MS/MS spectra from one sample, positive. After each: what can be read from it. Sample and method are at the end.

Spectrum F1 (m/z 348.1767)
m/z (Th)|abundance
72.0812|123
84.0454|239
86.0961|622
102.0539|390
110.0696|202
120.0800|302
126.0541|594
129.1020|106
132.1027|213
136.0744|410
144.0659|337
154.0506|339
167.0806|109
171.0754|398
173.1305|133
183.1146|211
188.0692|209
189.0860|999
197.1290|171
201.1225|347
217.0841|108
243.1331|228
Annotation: [M+H]+ of C14H25N3O7; a weak lead is Ser-Glu-Ile, CCC(C)C(NC(=O)C(CCC(=O)O)NC(=O)C(N)CO)C(=O)O or something close to it. RT = 52 s.
Assigned peaks: 72.0812 C4H10N+; 86.0961 C5H12N+; 102.0539 C4H8NO2+; 126.0541 C6H8NO2+; 129.1020 C6H13N2O+; 136.0744 C8H10NO+; 144.0659 C6H10NO3+; 167.0806 C8H11N2O2+; 171.0754 C7H11N2O3+; 173.1305 C13H17+; 188.0692 C11H10NO2+; 189.0860 C7H13N2O4+; 197.1290 C10H17N2O2+; 201.1225 C9H17N2O3+; 217.0841 C13H13O3+; 243.1331 C11H19N2O4+
Structure candidates for C14H25N3O7 [M+H]+, most likely first: Ser-Glu-Leu, CC(C)CC(NC(=O)C(CCC(=O)O)NC(=O)C(N)CO)C(=O)O, p=0.12; Ser-Glu-Ile, CCC(C)C(NC(=O)C(CCC(=O)O)NC(=O)C(N)CO)C(=O)O, p=0.10; none of these, p=0.78

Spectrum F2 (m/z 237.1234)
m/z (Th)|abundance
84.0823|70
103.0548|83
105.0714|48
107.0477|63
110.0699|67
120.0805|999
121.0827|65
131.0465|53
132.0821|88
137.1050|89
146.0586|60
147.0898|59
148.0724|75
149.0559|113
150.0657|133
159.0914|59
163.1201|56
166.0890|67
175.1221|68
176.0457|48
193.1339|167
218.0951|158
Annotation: Likely formula C12H16N2O3 ([M+H]+, ion C12H17N2O3+). Likely class: Carboxylic acids and derivatives. RT = 53 s.
Assigned peaks: 103.0548 C8H7+; 107.0477 C7H7O+; 146.0586 C9H8NO+; 150.0657 C9H10O2+•; 159.0914 C10H11N2+; 175.1221 C11H15N2+; 193.1339 C11H17N2O+
Structure candidates for C12H16N2O3 [M+H]+, most likely first: beta-Ala-Phe, NCCC(=O)NC(Cc1ccccc1)C(=O)O, p=0.10; Ala-phe, CC(N)C(=O)NC(Cc1ccccc1)C(=O)O, p=0.05; none of these, p=0.85

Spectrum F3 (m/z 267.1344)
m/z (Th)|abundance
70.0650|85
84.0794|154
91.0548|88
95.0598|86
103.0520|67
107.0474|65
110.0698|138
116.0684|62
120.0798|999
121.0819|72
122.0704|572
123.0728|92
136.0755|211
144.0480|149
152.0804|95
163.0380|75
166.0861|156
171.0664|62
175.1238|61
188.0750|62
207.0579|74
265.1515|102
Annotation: Tentative composition C13H19N2O4+. Likely class: Carboxylic acids and derivatives. RT = 53 s.
Assigned peaks: 70.0650 C4H8N+; 84.0794 C5H10N+; 91.0548 C7H7+; 95.0598 C5H7N2+; 136.0755 C8H10NO+; 163.0380 C9H7O3+; 166.0861 C9H12NO2+
Structure candidates for C13H18N2O4 [M+H]+, most likely first: H-Thr-Phe-OH, CC(O)C(N)C(=O)NC(Cc1ccccc1)C(=O)O, p=0.21; none of these, p=0.79

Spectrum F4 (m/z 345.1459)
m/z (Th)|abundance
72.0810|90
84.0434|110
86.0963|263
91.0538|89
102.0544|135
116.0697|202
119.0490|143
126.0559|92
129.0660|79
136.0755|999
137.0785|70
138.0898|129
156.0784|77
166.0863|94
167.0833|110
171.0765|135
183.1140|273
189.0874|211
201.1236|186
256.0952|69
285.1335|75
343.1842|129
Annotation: [M+H]+ of C18H20N2O5; a weak lead is Tyr-Tyr, NC(Cc1ccc(O)cc1)C(=O)NC(Cc1ccc(O)cc1)C(=O)O or something close to it. RT = 55 s.
Assigned peaks: 72.0810 C4H10N+; 84.0434 C4H6NO+; 86.0963 C5H12N+; 91.0538 C7H7+; 102.0544 C4H8NO2+; 116.0697 C5H10NO2+; 119.0490 C8H7O+; 129.0660 C5H9N2O2+; 136.0755 C8H10NO+; 138.0898 C8H12NO+; 166.0863 C9H12NO2+; 171.0765 C7H11N2O3+; 189.0874 C7H13N2O4+; 256.0952 C15H14NO3+
Structure candidates for C18H20N2O5 [M+H]+, most likely first: Tyr-Tyr, NC(Cc1ccc(O)cc1)C(=O)NC(Cc1ccc(O)cc1)C(=O)O, p=0.23; none of these, p=0.77

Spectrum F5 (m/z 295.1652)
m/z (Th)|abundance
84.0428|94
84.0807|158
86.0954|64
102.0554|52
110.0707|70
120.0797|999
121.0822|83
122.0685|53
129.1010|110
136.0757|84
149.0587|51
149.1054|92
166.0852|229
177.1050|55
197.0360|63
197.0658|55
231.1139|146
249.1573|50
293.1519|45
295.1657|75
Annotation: Likely formula C15H22N2O4 ([M+H]+, ion C15H23N2O4+). RT = 56 s.
Assigned peaks: 84.0807 C5H10N+; 86.0954 C5H12N+; 102.0554 C4H8NO2+; 129.1010 C6H13N2O+; 136.0757 C8H10NO+; 149.0587 C9H9O2+; 166.0852 C9H12NO2+; 249.1573 C14H21N2O2+; 295.1657 C15H23N2O4+ precursor
Structure candidates for C15H22N2O4 [M+H]+, most likely first: 2-(6-aminohexanoylamino)-3-(4-hydroxyphenyl)propanoic acid, NCCCCCC(=O)NC(Cc1ccc(O)cc1)C(=O)O, p=0.14; H-Leu-Tyr-OH, CC(C)CC(N)C(=O)NC(Cc1ccc(O)cc1)C(=O)O, p=0.13; Ile-Tyr, CCC(C)C(N)C(=O)NC(Cc1ccc(O)cc1)C(=O)O, p=0.04; none of these, p=0.69

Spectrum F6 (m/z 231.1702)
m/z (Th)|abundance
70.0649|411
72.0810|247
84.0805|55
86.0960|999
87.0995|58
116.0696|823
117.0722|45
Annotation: [M+H]+ of C11H22N2O3; a weak lead is H-Ile-Val-OH, CCC(C)C(N)C(=O)NC(C(=O)O)C(C)C or something close to it. Likely class: Carboxylic acids and derivatives. RT = 57 s.
Assigned peaks: 70.0649 C4H8N+; 72.0810 C4H10N+; 84.0805 C5H10N+; 86.0960 C5H12N+; 116.0696 C5H10NO2+
Structure candidates for C11H22N2O3 [M+H]+, most likely first: H-Ile-Val-OH, CCC(C)C(N)C(=O)NC(C(=O)O)C(C)C, p=0.11; Leucylvaline, CC(C)CC(N)C(=O)NC(C(=O)O)C(C)C, p=0.09; none of these, p=0.80

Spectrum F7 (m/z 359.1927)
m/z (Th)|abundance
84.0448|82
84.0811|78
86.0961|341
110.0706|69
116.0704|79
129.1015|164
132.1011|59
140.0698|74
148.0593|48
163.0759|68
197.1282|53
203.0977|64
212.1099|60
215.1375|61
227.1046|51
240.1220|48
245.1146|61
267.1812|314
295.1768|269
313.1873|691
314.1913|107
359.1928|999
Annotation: Precursor loses CH2O2 to 313.1873, CH2O2 + H2O to 295.1768. Fragments with one fitting formula: 116.0704 C5H10NO2+, 86.0961 C5H12N+, 84.0811 C5H10N+, 84.0448 C4H6NO+. Possible markers: 86.0961 (leucine or isoleucine immonium). Candidate ion formulas, none certain: C15H27N4O6+ 0.38. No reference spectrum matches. RT = 59 s

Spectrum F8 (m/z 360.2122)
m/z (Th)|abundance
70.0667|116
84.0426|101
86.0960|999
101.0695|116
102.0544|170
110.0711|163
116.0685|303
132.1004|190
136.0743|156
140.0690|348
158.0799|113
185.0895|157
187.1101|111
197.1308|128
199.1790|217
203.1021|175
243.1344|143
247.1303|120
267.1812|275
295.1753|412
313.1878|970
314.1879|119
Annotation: Likely formula C16H29N3O6 ([M+H]+, ion C16H30N3O6+). RT = 61 s.
Assigned peaks: 86.0960 C5H12N+; 101.0695 C4H9N2O+; 102.0544 C4H8NO2+; 110.0711 C5H8N3+; 132.1004 C6H14NO2+; 136.0743 C8H10NO+; 140.0690 C7H10NO2+; 158.0799 C7H12NO3+; 187.1101 C13H15O+; 197.1308 C15H17+; 199.1790 C11H23N2O+; 203.1021 C8H15N2O4+; 243.1344 C11H19N2O4+; 267.1812 C15H25NO3+•

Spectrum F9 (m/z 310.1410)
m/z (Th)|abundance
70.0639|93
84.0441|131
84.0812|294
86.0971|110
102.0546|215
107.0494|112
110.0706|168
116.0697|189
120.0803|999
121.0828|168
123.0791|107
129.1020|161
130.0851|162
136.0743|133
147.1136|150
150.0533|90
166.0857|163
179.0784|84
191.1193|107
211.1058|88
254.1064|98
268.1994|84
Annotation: Tentative composition C14H20N3O5+. This scan alone may not settle the call. RT = 64 s.
Assigned peaks: 70.0639 C4H8N+; 84.0441 C4H6NO+; 84.0812 C5H10N+; 86.0971 C5H12N+; 102.0546 C4H8NO2+; 107.0494 C7H7O+; 110.0706 C5H8N3+; 116.0697 C5H10NO2+; 123.0791 C8H11O+; 129.1020 C6H13N2O+; 130.0851 C6H12NO2+; 136.0743 C8H10NO+; 150.0533 C8H8NO2+; 166.0857 C9H12NO2+; 211.1058 C10H15N2O3+

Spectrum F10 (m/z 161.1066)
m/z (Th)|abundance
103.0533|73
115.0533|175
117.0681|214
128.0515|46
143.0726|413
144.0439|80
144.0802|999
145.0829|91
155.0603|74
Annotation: Likely Tryptamine, NCCc1c[nH]c2ccccc12 (C10H12N2, [M+H]+). Likely class: Indoles and derivatives. RT = 70 s.
Assigned peaks: 103.0533 C8H7+; 115.0533 C9H7+; 143.0726 C10H9N+•; 144.0802 C10H10N+
Structure candidates for C10H12N2 [M+H]+, most likely first: Tryptamine, NCCc1c[nH]c2ccccc12, p=0.83; none of these, p=0.17

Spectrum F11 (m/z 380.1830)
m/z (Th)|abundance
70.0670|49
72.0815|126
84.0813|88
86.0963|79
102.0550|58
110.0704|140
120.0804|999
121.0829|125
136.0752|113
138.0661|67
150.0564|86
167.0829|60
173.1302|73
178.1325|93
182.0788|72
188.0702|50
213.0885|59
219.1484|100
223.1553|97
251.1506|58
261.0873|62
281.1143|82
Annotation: Likely formula C18H25N3O6 ([M+H]+, ion C18H26N3O6+). RT = 78 s.
Assigned peaks: 72.0815 C4H10N+; 84.0813 C5H10N+; 86.0963 C5H12N+; 102.0550 C4H8NO2+; 110.0704 C5H8N3+; 136.0752 C8H10NO+; 138.0661 C6H8N3O+; 178.1325 C10H16N3+; 188.0702 C11H10NO2+; 219.1484 C13H19N2O+; 261.0873 C13H13N2O4+
Structure candidates for C18H25N3O6 [M+H]+, most likely first: Val-Phe-Asp, CC(C)C(N)C(=O)NC(Cc1ccccc1)C(=O)NC(CC(=O)O)C(=O)O, p=0.20; none of these, p=0.80

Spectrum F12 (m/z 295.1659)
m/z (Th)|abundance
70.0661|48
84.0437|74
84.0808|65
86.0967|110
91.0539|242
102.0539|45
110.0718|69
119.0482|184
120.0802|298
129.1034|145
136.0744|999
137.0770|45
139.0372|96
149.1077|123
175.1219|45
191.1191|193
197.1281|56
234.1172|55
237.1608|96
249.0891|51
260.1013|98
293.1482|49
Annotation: [M+H]+ of C15H22N2O4; probably H-Tyr-Leu-OH, CC(C)CC(NC(=O)C(N)Cc1ccc(O)cc1)C(=O)O or a near isomer. Likely class: Carboxylic acids and derivatives. RT = 92 s.
Assigned peaks: 84.0437 C4H6NO+; 84.0808 C5H10N+; 86.0967 C5H12N+; 91.0539 C7H7+; 102.0539 C4H8NO2+; 119.0482 C8H7O+; 136.0744 C8H10NO+; 149.1077 C9H13N2+; 175.1219 C11H15N2+; 197.1281 C10H17N2O2+

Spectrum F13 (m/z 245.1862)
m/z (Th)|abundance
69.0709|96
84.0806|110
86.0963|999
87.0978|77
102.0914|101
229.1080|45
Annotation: [M+H]+ of C12H24N2O3; a weak lead is Leucylleucine, CC(C)CC(N)C(=O)NC(CC(C)C)C(=O)O or something close to it. Likely class: Carboxylic acids and derivatives. RT = 97 s.
Assigned peaks: 84.0806 C5H10N+; 86.0963 C5H12N+; 102.0914 C5H12NO+
Structure candidates for C12H24N2O3 [M+H]+, most likely first: Leucylleucine, CC(C)CC(N)C(=O)NC(CC(C)C)C(=O)O, p=0.10; Isoleucylisoleucine, CCC(C)C(N)C(=O)NC(C(=O)O)C(C)CC, p=0.06; H-Leu-Ile-OH, CCC(C)C(NC(=O)C(N)CC(C)C)C(=O)O, p=0.06; H-Ile-Leu-OH, CCC(C)C(N)C(=O)NC(CC(C)C)C(=O)O, p=0.03; none of these, p=0.75

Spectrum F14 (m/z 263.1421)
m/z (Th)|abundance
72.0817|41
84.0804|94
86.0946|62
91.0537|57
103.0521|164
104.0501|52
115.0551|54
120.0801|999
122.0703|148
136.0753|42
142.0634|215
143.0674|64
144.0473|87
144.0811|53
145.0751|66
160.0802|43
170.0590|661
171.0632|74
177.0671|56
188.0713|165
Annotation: Tentative composition C11H23N2O3S+. The call may need more than this one scan. RT = 105 s.
Assigned peaks: 84.0804 C5H10N+; 91.0537 C7H7+; 104.0501 C7H6N+; 136.0753 C8H10NO+; 142.0634 C10H8N+; 144.0473 C6H10NOS+; 144.0811 C10H10N+; 145.0751 C9H9N2+
Structure candidates for C11H22N2O3S [M+H]+, most likely first: Leu-met, CSCCC(NC(=O)C(N)CC(C)C)C(=O)O, p=0.09; H-Ile-Met-OH, CCC(C)C(N)C(=O)NC(CCSC)C(=O)O, p=0.03; none of these, p=0.88

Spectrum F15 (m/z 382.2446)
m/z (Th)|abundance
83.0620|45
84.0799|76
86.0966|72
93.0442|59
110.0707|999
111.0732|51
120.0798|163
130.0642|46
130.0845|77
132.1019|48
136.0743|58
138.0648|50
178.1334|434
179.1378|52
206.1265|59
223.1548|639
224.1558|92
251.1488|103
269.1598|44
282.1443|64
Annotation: [M+H]+ of C18H31N5O4; a weak lead is CCC(C)C(NC(=O)C(NC(=O)C(N)Cc1cnc[nH]1)C(C)CC)C(=O)O or something close to it. Likely class: Polypeptides. RT = 108 s.
Assigned peaks: 84.0799 C5H10N+; 86.0966 C5H12N+; 93.0442 C5H5N2+; 110.0707 C5H8N3+; 130.0642 C9H8N+; 132.1019 C6H14NO2+; 136.0743 C8H10NO+; 138.0648 C6H8N3O+; 178.1334 C10H16N3+; 206.1265 C11H16N3O+; 223.1548 C11H19N4O+; 251.1488 C12H19N4O2+; 269.1598 C12H21N4O3+; 282.1443 C13H20N3O4+
Structure candidates for C18H31N5O4 [M+H]+, most likely first: CC(C)CC(NC(=O)C(CC(C)C)NC(=O)C(N)Cc1cnc[nH]1)C(=O)O, p=0.16; CCC(C)C(NC(=O)C(CC(C)C)NC(=O)C(N)Cc1cnc[nH]1)C(=O)O, p=0.08; CCC(C)C(NC(=O)C(NC(=O)C(N)Cc1cnc[nH]1)C(C)CC)C(=O)O, p=0.08; CCC(C)C(NC(=O)C(N)Cc1cnc[nH]1)C(=O)NC(CC(C)C)C(=O)O, p=0.06; none of these, p=0.62

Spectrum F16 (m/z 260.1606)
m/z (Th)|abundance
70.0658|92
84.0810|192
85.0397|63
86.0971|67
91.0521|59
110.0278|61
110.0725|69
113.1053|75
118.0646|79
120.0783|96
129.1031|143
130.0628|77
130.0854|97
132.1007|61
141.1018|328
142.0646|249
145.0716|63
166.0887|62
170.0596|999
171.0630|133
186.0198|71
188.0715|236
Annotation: Tentative composition C11H22N3O4+. The call may need more than this one scan. Some main peaks are unassigned, so the spectrum may be mixed. RT = 108 s

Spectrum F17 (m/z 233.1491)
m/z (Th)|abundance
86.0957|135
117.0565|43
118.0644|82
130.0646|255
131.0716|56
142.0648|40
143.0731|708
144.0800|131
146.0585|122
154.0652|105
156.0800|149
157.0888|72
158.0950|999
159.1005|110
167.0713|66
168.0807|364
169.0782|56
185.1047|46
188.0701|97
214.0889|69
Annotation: Tentative composition C10H21N2O4+. May be an in-source fragment. RT = 112 s

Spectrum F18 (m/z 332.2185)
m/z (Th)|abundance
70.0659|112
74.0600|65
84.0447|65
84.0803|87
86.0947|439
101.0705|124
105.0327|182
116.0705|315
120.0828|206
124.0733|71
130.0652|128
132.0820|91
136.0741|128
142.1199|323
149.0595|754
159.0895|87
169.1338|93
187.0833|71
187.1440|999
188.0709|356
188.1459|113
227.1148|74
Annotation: Likely formula C15H29N3O5 ([M+H]+, ion C15H30N3O5+). RT = 113 s.
Assigned peaks: 70.0659 C4H8N+; 74.0600 C3H8NO+; 84.0447 C4H6NO+; 84.0803 C5H10N+; 101.0705 C4H9N2O+; 105.0327 C7H5O+; 116.0705 C5H10NO2+; 130.0652 C9H8N+; 136.0741 C8H10NO+; 149.0595 C9H9O2+; 169.1338 C9H17N2O+; 187.1440 C9H19N2O2+
Structure candidates for C15H29N3O5 [M+H]+, most likely first: Thr-Ile-Val, CCC(C)C(NC(=O)C(N)C(C)O)C(=O)NC(C(=O)O)C(C)C, p=0.10; Thr-Leu-Val, CC(C)CC(NC(=O)C(N)C(C)O)C(=O)NC(C(=O)O)C(C)C, p=0.05; none of these, p=0.85

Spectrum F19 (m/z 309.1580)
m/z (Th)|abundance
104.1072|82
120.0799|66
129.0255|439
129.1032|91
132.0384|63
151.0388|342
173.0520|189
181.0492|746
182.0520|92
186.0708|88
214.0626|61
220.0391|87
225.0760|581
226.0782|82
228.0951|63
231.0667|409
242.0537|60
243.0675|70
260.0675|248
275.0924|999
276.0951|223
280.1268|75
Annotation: Fragments with one fitting formula: 104.1072 C5H14NO+. Formula: undetermined. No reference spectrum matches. RT = 119 s

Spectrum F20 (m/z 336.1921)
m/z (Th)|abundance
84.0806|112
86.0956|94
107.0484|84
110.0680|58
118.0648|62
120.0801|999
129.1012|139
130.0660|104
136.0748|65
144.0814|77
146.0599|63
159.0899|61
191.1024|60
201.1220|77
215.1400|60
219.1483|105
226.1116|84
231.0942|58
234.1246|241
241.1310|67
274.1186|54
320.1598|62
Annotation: Likely formula C17H25N3O4 ([M+H]+, ion C17H26N3O4+). This scan alone may not settle the call. RT = 121 s.
Assigned peaks: 84.0806 C5H10N+; 86.0956 C5H12N+; 107.0484 C7H7O+; 118.0648 C8H8N+; 129.1012 C6H13N2O+; 136.0748 C8H10NO+; 146.0599 C9H8NO+; 159.0899 C10H11N2+; 191.1024 C7H15N2O4+; 201.1220 C9H17N2O3+; 219.1483 C13H19N2O+; 234.1246 C14H18O3+•; 241.1310 C15H17N2O+; 274.1186 C14H16N3O3+; 320.1598 C16H22N3O4+
Structure candidates for C17H25N3O4 [M+H]+, most likely first: Phe-Ala-Val, CC(NC(=O)C(N)Cc1ccccc1)C(=O)NC(C(=O)O)C(C)C, p=0.07; CC(=O)NC(Cc1ccccc1)C(=O)NC(CCCCN)C(=O)O, p=0.03; none of these, p=0.90

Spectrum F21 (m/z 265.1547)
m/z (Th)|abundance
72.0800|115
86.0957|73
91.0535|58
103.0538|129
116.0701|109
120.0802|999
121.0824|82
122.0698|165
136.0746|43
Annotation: [M+H]+ of C14H20N2O3; probably Phenylalanylvaline, CC(C)C(NC(=O)C(N)Cc1ccccc1)C(=O)O or a near isomer. Likely class: Carboxylic acids and derivatives. RT = 124 s.
Assigned peaks: 72.0800 C4H10N+; 86.0957 C5H12N+; 91.0535 C7H7+; 103.0538 C8H7+; 116.0701 C5H10NO2+; 136.0746 C8H10NO+
Structure candidates for C14H20N2O3 [M+H]+, most likely first: Phenylalanylvaline, CC(C)C(NC(=O)C(N)Cc1ccccc1)C(=O)O, p=0.74; none of these, p=0.26

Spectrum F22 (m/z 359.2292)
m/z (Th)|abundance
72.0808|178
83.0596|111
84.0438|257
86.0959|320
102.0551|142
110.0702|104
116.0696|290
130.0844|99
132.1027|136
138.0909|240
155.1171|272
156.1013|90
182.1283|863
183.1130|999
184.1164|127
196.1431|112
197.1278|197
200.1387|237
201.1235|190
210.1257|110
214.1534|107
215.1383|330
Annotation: [M+H]+ of C16H30N4O5; a weak lead is Gln-Val-Leu, CC(C)CC(NC(=O)C(NC(=O)C(N)CCC(N)=O)C(C)C)C(=O)O or something close to it. RT = 128 s.
Assigned peaks: 72.0808 C4H10N+; 83.0596 C4H7N2+; 84.0438 C4H6NO+; 86.0959 C5H12N+; 102.0551 C4H8NO2+; 110.0702 C5H8N3+; 116.0696 C5H10NO2+; 138.0909 C8H12NO+; 155.1171 C8H15N2O+; 156.1013 C8H14NO2+; 182.1283 C9H16N3O+; 183.1130 C9H15N2O2+; 196.1431 C10H18N3O+; 197.1278 C10H17N2O2+; 200.1387 C9H18N3O2+; 201.1235 C9H17N2O3+; 210.1257 C15H16N+; 214.1534 C10H20N3O2+; 215.1383 C10H19N2O3+
Structure candidates for C16H30N4O5 [M+H]+, most likely first: Gln-Val-Leu, CC(C)CC(NC(=O)C(NC(=O)C(N)CCC(N)=O)C(C)C)C(=O)O, p=0.28; Gln-Val-Ile, CCC(C)C(NC(=O)C(NC(=O)C(N)CCC(N)=O)C(C)C)C(=O)O, p=0.08; none of these, p=0.64

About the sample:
Organism or sample type: Homo sapiens
Instrument: maXis
Material: homogenized human fecal material
Method: positive polarity, maXis Q-TOF
Project: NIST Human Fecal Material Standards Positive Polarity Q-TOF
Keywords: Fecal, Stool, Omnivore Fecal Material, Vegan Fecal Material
